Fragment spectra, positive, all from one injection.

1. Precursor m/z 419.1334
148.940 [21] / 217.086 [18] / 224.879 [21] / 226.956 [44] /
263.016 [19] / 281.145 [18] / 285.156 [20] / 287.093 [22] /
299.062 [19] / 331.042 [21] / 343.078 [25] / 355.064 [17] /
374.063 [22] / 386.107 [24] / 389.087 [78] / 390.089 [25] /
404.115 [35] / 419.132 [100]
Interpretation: C21H23O9+; most likely C21H22O9 as [M+H]+. No structure assigned. Much of the strong signal is not assigned to this ion. Eluted at 9.9 min.

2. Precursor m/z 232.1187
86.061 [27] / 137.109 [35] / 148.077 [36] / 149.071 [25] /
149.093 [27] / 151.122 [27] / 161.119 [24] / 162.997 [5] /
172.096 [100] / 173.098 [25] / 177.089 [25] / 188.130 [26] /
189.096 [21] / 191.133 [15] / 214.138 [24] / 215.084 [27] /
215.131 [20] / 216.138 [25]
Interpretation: Best ion formula, uncertain: C10H18NO5+. This ion alone may not settle the call. Eluted at 9.8 min.

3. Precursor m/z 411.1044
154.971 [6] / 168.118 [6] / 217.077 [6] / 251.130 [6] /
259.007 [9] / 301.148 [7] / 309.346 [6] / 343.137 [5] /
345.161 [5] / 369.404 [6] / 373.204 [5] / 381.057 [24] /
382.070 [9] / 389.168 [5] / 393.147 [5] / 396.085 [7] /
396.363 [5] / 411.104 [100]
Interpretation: Best ion formula, uncertain: C20H20NaO8+. Eluted at 9.9 min.

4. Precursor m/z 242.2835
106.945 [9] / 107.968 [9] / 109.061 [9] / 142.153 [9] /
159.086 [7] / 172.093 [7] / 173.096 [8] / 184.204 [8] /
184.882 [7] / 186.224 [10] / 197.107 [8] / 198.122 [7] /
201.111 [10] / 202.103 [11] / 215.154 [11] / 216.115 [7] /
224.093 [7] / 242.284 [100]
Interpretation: Ion formula C16H36N+; adduct and structure open. This scan alone may not settle the call. Eluted at 9.9 min.

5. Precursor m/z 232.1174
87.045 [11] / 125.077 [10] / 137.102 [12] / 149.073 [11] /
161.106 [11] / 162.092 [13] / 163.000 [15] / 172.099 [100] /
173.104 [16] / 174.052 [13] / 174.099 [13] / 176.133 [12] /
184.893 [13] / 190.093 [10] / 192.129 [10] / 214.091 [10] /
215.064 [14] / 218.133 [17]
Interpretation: Best ion formula, uncertain: C10H18NO5+. This ion alone may not settle the call. Much of the strong signal is not assigned to this ion. Eluted at 9.9 min.

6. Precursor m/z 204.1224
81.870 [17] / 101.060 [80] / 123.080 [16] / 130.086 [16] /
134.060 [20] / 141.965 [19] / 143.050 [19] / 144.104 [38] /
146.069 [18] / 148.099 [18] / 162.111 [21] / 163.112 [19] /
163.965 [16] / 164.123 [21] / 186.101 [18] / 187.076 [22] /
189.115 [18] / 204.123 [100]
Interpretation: Best ion formula, uncertain: C9H18NO4+. Much of the strong signal is not assigned to this ion. Eluted at 9.8 min.

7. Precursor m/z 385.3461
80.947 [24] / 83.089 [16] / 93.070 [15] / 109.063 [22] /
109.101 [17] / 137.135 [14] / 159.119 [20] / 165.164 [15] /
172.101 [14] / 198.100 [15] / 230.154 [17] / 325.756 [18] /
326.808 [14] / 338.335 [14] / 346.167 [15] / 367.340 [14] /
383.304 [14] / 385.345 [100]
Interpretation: Best ion formula, uncertain: C27H45O+. Much of the strong signal is not assigned to this ion. Eluted at 9.8 min.

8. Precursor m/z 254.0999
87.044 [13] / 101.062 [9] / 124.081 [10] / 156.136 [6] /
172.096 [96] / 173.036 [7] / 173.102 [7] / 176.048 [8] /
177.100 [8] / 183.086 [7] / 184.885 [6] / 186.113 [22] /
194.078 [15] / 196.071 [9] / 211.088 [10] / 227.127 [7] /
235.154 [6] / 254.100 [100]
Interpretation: Best ion formula, uncertain: C10H17NNaO5+. Likely class: Carboxylic acids and derivatives. (p = 0.64). Eluted at 10.0 min.
Peak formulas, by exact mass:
87.044 C4H7O2+
172.096 C8H14NO3+
186.113 C9H16NO3+
194.078 C8H13NNaO3+
254.100 C10H17NNaO5+ (precursor)
Candidates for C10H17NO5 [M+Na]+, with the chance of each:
0.38 2-[acetyl(2-acetyloxyethyl)amino]ethyl acetate, CC(=O)OCCN(CCOC(C)=O)C(C)=O
0.62 something else

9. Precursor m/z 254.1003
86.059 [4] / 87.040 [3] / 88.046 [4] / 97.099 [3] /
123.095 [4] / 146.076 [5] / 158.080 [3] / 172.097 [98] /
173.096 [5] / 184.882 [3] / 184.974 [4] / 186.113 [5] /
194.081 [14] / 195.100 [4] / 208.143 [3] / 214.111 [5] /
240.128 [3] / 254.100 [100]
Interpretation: Tentatively 2-[acetyl(2-acetyloxyethyl)amino]ethyl acetate, CC(=O)OCCN(CCOC(C)=O)C(C)=O (C10H17NO5, [M+Na]+). This scan alone may not settle the call. (p = 0.54). Eluted at 10.0 min.
Peak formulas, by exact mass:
86.059 C4H8NO+
172.097 C8H14NO3+
186.113 C9H16NO3+
194.081 C10H12NO3+
195.100 C9H16NaO3+
254.100 C10H17NNaO5+ (precursor)
Candidates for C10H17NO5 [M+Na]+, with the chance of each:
0.54 2-[acetyl(2-acetyloxyethyl)amino]ethyl acetate, CC(=O)OCCN(CCOC(C)=O)C(C)=O
0.46 something else

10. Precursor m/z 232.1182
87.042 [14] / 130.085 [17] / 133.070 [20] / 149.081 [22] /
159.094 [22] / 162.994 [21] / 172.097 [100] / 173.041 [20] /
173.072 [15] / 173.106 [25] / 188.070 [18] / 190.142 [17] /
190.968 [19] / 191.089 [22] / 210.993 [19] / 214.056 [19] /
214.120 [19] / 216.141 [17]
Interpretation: Best ion formula, uncertain: C10H18NO5+. This ion alone may not settle the call. Eluted at 9.8 min.

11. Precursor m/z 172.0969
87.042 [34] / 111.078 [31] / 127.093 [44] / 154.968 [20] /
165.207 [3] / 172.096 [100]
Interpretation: Best ion formula, uncertain: C8H14NO3+. This scan alone may not settle the call. Eluted at 9.7 min.

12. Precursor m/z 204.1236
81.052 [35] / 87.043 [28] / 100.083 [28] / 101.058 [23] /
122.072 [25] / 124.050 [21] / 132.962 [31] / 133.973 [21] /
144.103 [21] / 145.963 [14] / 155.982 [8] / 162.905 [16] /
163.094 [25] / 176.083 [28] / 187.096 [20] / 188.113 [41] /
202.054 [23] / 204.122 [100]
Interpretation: Neutral losses: NH3 to 187.096, C2H4O2 to 144.103. Small ions: 144.103 C7H14NO2+, 87.043 C4H7O2+. Formula: undetermined. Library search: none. Eluted at 9.7 min.

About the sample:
Species: Homo sapiens
Mass spectrometer: maXis
Material: skin of right hand
Study: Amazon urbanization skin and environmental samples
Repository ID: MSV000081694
